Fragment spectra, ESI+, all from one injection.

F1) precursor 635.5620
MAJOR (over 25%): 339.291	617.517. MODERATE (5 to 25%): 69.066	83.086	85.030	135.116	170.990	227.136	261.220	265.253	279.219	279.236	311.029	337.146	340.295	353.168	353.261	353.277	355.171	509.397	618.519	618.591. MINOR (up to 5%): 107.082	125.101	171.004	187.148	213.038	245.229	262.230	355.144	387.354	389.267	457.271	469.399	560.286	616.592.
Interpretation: Ion formula probably C40H75O5+. Eluted at 385 s.

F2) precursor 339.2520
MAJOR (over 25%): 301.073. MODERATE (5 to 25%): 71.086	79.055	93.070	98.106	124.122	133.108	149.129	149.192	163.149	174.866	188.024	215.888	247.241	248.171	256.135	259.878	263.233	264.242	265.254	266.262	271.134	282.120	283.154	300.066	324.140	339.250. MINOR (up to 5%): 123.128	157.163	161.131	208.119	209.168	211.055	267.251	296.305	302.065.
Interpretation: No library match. No formula scored well. Eluted at 386 s.

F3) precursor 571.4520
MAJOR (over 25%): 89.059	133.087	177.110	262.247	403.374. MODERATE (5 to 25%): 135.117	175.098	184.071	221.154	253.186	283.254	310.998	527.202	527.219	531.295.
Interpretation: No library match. No formula scored well. Eluted at 388 s.

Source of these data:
Mass spectrometer: Xevo TQ MS
Study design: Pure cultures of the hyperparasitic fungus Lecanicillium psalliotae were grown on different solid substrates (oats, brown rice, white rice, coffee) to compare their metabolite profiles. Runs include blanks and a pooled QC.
Sample: run type: blank
Dataset: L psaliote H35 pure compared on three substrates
Keywords: Hyperparasite fungi
